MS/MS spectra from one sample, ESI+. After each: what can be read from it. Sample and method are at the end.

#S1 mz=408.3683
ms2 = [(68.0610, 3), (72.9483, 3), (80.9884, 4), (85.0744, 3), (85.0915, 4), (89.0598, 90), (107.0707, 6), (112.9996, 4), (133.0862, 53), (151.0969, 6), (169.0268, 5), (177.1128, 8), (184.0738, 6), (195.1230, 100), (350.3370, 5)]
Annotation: Tentatively 2-[2-[2-(2-tetradecoxyethoxy)ethoxy]ethoxy]ethanol, CCCCCCCCCCCCCCOCCOCCOCCOCCO or a related isomer (C22H46O5, [M+NH4]+). Class: Organooxygen compounds. Confidence 0.63. RT 470 s.
Fragment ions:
  107.0707: C4H11O3+
  151.0969: C6H15O4+
  195.1230: C8H19O5+
Chance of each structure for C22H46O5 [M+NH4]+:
  2-[2-[2-(2-tetradecoxyethoxy)ethoxy]ethoxy]ethanol, CCCCCCCCCCCCCCOCCOCCOCCOCCO (0.63)
  other (0.37)

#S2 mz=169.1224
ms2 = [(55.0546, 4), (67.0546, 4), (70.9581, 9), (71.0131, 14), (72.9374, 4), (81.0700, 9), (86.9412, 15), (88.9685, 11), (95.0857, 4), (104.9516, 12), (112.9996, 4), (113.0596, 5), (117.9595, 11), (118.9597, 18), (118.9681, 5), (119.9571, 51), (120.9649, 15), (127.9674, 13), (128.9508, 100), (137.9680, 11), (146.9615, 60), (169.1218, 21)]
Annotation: The ion is C10H17O2+. This scan alone may not settle the call. Some main peaks are unassigned, so the spectrum may be mixed. RT 469 s.

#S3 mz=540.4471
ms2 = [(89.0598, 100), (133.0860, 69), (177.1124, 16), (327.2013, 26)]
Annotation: Tentatively CCCCCCCCCCCCCCOCCOCCOCCOCCOCCOCCOCCO or a related isomer (C28H58O8, [M+NH4]+). Confidence 0.61. RT 465 s.
Fragment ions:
  327.2013: C14H31O8+
Chance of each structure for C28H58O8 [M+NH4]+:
  CCCCCCCCCCCCCCOCCOCCOCCOCCOCCOCCOCCO (0.61)
  other (0.39)

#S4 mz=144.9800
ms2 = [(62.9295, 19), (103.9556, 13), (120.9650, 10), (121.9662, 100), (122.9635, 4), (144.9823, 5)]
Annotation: Likely inorganic or metal-containing ion. Confidence 0.80. RT 465 s.

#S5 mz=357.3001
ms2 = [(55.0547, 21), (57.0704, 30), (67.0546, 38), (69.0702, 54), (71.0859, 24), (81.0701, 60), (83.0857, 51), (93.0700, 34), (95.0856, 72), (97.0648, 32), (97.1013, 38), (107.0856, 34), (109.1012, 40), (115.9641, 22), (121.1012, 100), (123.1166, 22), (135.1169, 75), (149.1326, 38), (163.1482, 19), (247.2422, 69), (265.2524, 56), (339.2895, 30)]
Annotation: Tentatively the lipid MG 18:1 (C21H40O4, [M+H]+). Confidence 0.51. RT 474 s.
Fragment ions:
  55.0547: C4H7+
  57.0704: C4H9+
  67.0546: C5H7+
  69.0702: C5H9+
  71.0859: C5H11+
  81.0701: C6H9+
  83.0857: C6H11+
  93.0700: C7H9+
  95.0856: C7H11+
  97.0648: C6H9O+
  97.1013: C7H13+
  107.0856: C8H11+
  109.1012: C8H13+
  121.1012: C9H13+
  123.1166: C9H15+
  135.1169: C10H15+
  149.1326: C11H17+
  163.1482: C12H19+
  247.2422: C18H31+
  265.2524: C18H33O+ (loss of C3H8O3)
  339.2895: C21H39O3+ (loss of H2O)

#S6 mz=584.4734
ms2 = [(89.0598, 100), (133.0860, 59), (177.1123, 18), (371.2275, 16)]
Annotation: Tentatively CCCCCCCCCCCCCCOCCOCCOCCOCCOCCOCCOCCOCCO or a related isomer (C30H62O9, [M+NH4]+). Class: Organooxygen compounds. Confidence 0.60. RT 463 s.
Fragment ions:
  89.0598: C4H9O2+
  133.0860: C6H13O3+
  177.1123: C8H17O4+
  371.2275: C16H35O9+
Chance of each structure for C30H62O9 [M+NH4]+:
  CCCCCCCCCCCCCCOCCOCCOCCOCCOCCOCCOCCOCCO (0.60)
  other (0.40)

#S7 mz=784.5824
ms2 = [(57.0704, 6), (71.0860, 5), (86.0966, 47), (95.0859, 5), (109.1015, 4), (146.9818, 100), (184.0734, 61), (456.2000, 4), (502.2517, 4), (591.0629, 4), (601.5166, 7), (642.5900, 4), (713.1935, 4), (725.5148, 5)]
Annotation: The ion is C42H84NNaO8P+. Confidence 0.95. RT 473 s.
Fragment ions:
  57.0704: C4H9+
  71.0860: C5H11+
  86.0966: C5H12N+
  95.0859: C7H11+
  146.9818: C2H5NaO4P+
  601.5166: C37H70NaO4+

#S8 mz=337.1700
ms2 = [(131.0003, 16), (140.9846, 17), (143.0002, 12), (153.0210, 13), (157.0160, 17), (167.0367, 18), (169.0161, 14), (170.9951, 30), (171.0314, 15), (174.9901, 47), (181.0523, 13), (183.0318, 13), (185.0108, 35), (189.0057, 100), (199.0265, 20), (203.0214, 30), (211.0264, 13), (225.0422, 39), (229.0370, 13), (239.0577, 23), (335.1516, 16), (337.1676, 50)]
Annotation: Reads as nickel adduct ion (NiC15H35O2S+). Confidence 0.66. RT 474 s.

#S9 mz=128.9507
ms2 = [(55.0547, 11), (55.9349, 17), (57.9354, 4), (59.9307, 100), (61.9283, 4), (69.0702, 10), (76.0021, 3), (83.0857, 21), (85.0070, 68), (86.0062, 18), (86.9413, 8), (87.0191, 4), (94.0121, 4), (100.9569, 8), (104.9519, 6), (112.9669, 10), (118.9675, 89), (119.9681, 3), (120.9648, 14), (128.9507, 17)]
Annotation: Likely inorganic or metal-containing ion. Confidence 0.80. RT 472 s.

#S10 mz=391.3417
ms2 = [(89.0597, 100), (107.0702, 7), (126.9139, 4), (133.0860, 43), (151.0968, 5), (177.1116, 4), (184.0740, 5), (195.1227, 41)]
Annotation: [M+H]+ of C22H46O5; probably 2-[2-[2-(2-tetradecoxyethoxy)ethoxy]ethoxy]ethanol, CCCCCCCCCCCCCCOCCOCCOCCOCCO or a near isomer. Class: Organooxygen compounds. Confidence 0.72. RT 470 s.
Fragment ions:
  107.0702: C4H11O3+
  151.0968: C6H15O4+
  195.1227: C8H19O5+
Chance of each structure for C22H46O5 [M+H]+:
  2-[2-[2-(2-tetradecoxyethoxy)ethoxy]ethoxy]ethanol, CCCCCCCCCCCCCCOCCOCCOCCOCCO (0.72)
  other (0.28)

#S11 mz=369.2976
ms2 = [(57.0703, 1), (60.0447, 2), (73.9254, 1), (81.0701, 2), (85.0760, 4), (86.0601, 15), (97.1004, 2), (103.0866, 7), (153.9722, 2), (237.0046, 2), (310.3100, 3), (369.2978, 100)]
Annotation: The ion is C20H42NaO4+. Another ion of the same compound would help confirm this. RT 471 s.

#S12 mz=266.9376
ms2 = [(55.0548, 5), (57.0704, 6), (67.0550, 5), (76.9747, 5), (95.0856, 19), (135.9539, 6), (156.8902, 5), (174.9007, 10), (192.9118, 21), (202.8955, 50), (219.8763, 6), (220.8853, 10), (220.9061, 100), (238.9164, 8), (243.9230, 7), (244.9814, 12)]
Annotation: Likely inorganic or metal-containing ion. Confidence 0.80. RT 464 s.

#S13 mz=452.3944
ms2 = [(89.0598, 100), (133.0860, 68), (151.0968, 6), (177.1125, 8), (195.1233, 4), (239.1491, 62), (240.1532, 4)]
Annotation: [M+NH4]+ of C24H50O6; probably CCCCCCCCCCCCCCOCCOCCOCCOCCOCCO or a near isomer. Class: Organooxygen compounds. Confidence 0.75. RT 468 s.
Fragment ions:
  151.0968: C6H15O4+
  195.1233: C8H19O5+
  239.1491: C10H23O6+
Chance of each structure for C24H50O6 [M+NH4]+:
  CCCCCCCCCCCCCCOCCOCCOCCOCCOCCO (0.75)
  other (0.25)

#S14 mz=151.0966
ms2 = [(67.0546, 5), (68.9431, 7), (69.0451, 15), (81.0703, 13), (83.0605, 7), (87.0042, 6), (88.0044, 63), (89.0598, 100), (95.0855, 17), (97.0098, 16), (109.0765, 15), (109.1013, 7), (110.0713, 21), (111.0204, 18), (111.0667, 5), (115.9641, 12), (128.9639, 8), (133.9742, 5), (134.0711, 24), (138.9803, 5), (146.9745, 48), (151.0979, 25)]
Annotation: [M+H]+ of C6H14O4, probably Triethylene glycol, OCCOCCOCCO. RT 469 s.

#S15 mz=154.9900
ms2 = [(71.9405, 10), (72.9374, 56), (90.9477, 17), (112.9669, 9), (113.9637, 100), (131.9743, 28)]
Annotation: Likely inorganic or metal-containing ion. Confidence 0.80. RT 470 s.

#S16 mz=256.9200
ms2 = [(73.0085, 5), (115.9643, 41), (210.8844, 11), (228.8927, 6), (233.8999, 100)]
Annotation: Likely inorganic or metal-containing ion. Confidence 0.80. RT 468 s.

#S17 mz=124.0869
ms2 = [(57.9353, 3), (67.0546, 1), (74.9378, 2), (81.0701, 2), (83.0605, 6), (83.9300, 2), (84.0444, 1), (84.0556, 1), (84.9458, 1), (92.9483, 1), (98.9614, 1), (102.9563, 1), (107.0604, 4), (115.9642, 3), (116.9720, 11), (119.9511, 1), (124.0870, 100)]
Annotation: Likely inorganic or metal-containing ion. Confidence 0.80. RT 471 s.

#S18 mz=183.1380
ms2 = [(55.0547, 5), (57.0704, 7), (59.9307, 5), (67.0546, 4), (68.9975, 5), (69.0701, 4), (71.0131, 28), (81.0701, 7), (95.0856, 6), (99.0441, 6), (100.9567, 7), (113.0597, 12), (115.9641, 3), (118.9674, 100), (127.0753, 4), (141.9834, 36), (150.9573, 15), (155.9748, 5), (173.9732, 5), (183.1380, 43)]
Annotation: Best ion formula, uncertain: C11H19O2+. Some main peaks are unassigned, so the spectrum may be mixed. RT 470 s.

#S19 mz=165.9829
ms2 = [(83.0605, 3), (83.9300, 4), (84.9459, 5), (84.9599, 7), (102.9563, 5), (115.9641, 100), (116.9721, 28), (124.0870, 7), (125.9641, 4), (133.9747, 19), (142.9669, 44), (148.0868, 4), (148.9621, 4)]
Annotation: Likely inorganic or metal-containing ion. Confidence 0.80. RT 475 s.

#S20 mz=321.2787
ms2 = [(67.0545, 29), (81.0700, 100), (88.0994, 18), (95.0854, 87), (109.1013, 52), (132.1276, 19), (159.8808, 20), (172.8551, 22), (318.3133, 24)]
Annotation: [M+H]+ of C21H36O2; best candidate, uncertain: pregnanediol, CC(O)C1CCC2C3CCC4CC(O)CCC4(C)C3CCC12C. Class: Prenol lipids. Confidence 0.55. RT 463 s.
Fragment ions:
  67.0545: C5H7+
  81.0700: C6H9+
  95.0854: C7H11+
  109.1013: C8H13+
Chance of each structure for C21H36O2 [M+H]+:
  pregnanediol, CC(O)C1CCC2C3CCC4CC(O)CCC4(C)C3CCC12C (0.55)
  Pregnane-3,3-diol, CCC1CCC2C3CCC4CC(O)(O)CCC4(C)C3CCC12C (0.06)
  CCC1(O)CCC2C3CCC4CC(O)CCC4(C)C3CCC21C (0.03)
  other (0.36)

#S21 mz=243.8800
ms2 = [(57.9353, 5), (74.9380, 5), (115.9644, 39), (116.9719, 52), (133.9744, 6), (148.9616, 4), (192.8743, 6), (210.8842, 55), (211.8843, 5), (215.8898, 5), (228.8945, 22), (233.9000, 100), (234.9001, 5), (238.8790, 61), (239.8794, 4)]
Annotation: Likely inorganic or metal-containing ion. Confidence 0.80. RT 465 s.

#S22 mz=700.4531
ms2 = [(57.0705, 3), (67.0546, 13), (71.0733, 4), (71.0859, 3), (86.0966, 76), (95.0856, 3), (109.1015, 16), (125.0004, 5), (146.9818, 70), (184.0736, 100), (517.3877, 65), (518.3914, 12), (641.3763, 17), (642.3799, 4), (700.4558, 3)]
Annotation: Best ion formula, uncertain: C35H68NNaO9P+. Confidence 0.62. RT 472 s.
Fragment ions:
  67.0546: C5H7+
  86.0966: C5H12N+
  109.1015: C8H13+
  146.9818: C2H5NaO4P+
  700.4558: C35H68NNaO9P+ precursor

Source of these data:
Sample origin: Mus musculus
MS platform: Q Exactive
Preparation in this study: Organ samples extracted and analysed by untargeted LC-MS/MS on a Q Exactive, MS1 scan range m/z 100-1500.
Sex: female
Material: heart
Project: ABX 3D Mouse Plates 22-28
